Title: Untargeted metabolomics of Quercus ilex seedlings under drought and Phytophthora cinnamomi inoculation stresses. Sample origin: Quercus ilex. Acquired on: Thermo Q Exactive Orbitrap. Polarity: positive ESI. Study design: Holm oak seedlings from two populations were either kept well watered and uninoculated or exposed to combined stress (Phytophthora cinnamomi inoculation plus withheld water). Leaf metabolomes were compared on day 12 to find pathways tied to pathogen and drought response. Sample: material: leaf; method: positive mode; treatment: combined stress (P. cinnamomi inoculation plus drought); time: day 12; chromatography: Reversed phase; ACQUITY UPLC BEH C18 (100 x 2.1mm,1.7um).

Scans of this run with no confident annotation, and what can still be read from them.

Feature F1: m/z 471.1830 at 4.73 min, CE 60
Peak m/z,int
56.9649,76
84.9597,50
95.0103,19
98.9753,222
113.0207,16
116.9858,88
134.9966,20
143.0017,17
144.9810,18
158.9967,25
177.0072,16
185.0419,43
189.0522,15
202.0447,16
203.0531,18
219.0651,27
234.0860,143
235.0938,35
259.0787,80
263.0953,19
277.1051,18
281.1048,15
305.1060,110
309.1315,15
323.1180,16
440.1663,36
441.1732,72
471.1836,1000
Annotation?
Best ion formula, uncertain: C20H32NaO11+.

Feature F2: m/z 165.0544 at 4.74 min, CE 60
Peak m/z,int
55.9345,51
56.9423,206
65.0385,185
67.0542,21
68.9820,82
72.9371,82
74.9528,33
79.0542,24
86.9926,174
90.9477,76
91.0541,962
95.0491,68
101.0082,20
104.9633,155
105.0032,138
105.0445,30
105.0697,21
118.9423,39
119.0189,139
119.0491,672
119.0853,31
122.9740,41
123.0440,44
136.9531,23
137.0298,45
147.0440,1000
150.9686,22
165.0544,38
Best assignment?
Ion formula C9H9O3+; adduct and structure open. This scan alone may not settle the call. (p = 0.98)

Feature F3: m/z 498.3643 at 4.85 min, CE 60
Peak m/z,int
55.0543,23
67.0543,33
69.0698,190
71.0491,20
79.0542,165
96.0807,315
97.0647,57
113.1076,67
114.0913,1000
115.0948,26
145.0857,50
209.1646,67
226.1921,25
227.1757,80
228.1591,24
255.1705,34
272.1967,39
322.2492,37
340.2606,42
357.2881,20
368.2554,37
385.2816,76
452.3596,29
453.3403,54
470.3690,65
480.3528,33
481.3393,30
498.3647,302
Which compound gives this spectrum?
Best ion formula, uncertain: C25H48N5O5+. (p = 0.52)

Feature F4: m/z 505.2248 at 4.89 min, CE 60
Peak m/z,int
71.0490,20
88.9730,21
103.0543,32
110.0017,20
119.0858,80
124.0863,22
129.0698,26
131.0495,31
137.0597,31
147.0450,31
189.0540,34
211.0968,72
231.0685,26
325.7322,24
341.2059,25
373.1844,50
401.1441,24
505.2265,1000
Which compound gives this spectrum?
Small ions: 137.0597 C8H9O2+, 119.0858 C9H11+, 103.0543 C8H7+.

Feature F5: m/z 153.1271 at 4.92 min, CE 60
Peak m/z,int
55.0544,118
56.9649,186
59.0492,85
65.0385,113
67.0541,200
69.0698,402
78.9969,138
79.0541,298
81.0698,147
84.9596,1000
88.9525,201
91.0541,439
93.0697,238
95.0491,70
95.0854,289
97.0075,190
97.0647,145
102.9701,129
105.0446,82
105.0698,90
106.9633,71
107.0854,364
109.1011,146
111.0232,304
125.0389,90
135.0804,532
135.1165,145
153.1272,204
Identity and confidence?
Likely formula C10H16O ([M+H]+, ion C10H17O+). (p = 0.76).
Candidates for C10H16O [M+H]+, with the chance of each: 0.07 Pulegone, CC(C)=C1CCC(C)CC1=O | 0.06 Fenchone, CC12CCC(C1)C(C)(C)C2=O | 0.05 Pinocarveol, C=C1C(O)CC2CC1C2(C)C | 0.82 none of these

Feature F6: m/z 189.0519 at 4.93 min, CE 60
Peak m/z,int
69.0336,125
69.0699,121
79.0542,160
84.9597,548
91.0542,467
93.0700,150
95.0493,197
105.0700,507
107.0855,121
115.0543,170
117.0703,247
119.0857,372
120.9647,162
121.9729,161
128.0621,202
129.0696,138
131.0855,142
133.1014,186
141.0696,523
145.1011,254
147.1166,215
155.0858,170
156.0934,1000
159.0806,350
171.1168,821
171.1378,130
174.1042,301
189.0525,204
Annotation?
Ion formula C9H10NaO3+; adduct and structure open. Another ion of the same compound would help confirm this. Much of the strong signal is not assigned to this ion.

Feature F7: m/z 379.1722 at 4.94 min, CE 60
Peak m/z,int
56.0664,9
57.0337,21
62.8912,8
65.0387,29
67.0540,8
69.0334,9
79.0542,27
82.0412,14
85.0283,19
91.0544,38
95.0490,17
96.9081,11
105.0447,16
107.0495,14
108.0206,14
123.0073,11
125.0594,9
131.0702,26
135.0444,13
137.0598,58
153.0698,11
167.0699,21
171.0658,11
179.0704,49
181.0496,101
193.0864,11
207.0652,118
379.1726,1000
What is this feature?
Candidate ion formulas, none certain: C16H23N6O5+ (score 0.42, explains 94%); C18H28NaO7+ (score 0.40, explains 90%). Small ions: 137.0598 C8H9O2+, 91.0544 C7H7+, 65.0387 C5H5+. Possible markers: 91.0544 (benzyl or tropylium).

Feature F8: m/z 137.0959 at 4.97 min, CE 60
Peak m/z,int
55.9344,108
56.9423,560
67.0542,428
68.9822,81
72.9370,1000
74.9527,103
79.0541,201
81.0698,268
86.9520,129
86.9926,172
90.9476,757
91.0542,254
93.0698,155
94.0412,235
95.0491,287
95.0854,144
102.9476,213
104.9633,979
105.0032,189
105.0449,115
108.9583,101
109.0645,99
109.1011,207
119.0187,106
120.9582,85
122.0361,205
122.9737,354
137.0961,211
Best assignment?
Ion formula C9H13O+; adduct and structure open. This scan alone may not settle the call. Much of the strong signal is not assigned to this ion. The spectrum may be mixed.

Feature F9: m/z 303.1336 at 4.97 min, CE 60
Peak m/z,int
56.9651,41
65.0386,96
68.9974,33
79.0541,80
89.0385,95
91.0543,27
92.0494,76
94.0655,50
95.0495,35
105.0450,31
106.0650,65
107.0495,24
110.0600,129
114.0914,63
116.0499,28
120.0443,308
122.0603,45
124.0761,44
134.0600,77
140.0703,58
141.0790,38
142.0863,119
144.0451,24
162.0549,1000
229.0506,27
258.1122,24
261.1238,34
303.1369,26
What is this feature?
Candidate ion formulas, none certain: C16H19N2O4+ (score 0.87, explains 90%). Top candidate: [M+H]+ of C16H18N2O4. Small ions: 142.0863 C7H12NO2+, 110.0600 C6H8NO+, 65.0386 C5H5+.

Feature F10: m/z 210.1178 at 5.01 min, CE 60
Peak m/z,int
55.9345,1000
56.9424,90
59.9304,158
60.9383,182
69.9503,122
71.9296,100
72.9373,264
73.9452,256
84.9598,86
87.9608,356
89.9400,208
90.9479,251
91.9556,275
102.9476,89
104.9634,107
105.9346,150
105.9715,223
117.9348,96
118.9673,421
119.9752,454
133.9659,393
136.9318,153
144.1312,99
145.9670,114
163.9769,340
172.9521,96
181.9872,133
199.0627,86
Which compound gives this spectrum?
Best ion formula, uncertain: C10H18NaO3+. What was isolated is the M+1 isotope of that ion.

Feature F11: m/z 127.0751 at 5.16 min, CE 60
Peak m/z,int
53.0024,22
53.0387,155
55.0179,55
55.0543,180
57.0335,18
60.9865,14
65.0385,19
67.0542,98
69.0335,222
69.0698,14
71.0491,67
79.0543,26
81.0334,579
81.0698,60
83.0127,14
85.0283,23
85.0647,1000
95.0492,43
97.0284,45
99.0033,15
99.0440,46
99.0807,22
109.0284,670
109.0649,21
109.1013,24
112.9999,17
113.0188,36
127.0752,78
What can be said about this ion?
Likely formula C7H10O2 ([M+H]+, ion C7H11O2+). (p = 0.84) The spectrum may be mixed.

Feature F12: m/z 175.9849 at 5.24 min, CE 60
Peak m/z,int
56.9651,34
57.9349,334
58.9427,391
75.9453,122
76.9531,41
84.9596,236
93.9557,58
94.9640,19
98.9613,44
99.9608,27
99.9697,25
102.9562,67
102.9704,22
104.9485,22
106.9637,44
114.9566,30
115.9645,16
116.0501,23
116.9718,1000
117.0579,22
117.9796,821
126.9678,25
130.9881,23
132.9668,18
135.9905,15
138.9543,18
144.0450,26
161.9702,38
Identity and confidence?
Likely inorganic or metal-containing ion. (p = 0.80)

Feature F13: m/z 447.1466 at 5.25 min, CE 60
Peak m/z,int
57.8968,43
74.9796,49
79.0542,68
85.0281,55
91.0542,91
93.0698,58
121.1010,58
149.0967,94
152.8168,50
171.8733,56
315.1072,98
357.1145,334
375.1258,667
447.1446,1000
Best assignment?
Likely formula C17H28O12 ([M+Na]+, ion C17H28NaO12+). (p = 0.90).
Candidates for C17H28O12 [M+Na]+, with the chance of each: 0.10 CC(O)C(=O)OCC(COC(=O)C(C)O)(COC(=O)C(C)O)COC(=O)C(C)O | 0.08 O=C(O)CCOCC(COCCC(=O)O)(COCCC(=O)O)COCCC(=O)O | 0.82 none of these

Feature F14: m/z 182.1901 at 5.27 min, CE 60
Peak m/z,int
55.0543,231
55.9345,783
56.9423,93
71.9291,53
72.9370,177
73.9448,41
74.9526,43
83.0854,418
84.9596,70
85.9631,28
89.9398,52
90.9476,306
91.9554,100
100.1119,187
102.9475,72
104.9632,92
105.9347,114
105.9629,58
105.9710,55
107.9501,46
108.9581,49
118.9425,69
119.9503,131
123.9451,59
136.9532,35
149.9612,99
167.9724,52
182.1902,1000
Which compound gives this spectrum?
Best ion formula, uncertain: C12H24N+.

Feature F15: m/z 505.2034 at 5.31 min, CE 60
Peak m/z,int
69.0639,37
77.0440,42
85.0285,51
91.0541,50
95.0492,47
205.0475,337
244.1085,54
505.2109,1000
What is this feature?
Candidate ion formulas, none certain: C24H34NaO10+ (score 0.58, explains 79%); C19H38O13P+ (score 0.37, explains 79%). Top candidate: [M+Na]+ of C24H34O10. Small ions: 95.0492 C6H7O+, 91.0541 C7H7+, 85.0285 C4H5O2+.

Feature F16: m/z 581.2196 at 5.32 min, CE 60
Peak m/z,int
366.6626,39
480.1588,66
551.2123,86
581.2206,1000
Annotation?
Best ion formula, uncertain: C26H38NaO13+.

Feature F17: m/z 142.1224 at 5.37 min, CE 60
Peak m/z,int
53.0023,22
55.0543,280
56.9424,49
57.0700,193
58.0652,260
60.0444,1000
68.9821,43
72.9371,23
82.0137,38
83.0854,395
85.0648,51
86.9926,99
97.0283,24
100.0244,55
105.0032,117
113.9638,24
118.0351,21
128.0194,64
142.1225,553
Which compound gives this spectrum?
Likely formula C8H15NO ([M+H]+, ion C8H16NO+). (p = 0.85).
Candidates for C8H15NO [M+H]+, with the chance of each: 0.47 N-Cyclohexylacetamide, CC(=O)NC1CCCCC1 | 0.53 none of these

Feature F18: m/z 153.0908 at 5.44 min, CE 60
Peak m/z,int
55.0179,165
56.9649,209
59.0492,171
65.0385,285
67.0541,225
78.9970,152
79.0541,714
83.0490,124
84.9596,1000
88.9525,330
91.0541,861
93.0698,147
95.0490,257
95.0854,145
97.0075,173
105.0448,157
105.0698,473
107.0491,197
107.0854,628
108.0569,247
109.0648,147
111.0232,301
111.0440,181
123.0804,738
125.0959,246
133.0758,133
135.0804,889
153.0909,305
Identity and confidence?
Likely formula C9H12O2 ([M+H]+, ion C9H13O2+). (p = 0.77)

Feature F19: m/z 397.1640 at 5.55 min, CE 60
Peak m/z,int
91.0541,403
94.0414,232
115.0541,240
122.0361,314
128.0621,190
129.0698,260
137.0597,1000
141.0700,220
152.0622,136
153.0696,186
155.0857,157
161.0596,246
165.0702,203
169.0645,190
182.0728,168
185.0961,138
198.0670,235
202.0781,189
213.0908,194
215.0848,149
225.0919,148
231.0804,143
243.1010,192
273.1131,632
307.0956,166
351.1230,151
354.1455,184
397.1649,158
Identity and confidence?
Best ion formula, uncertain: C23H25O6+. (p = 0.60)
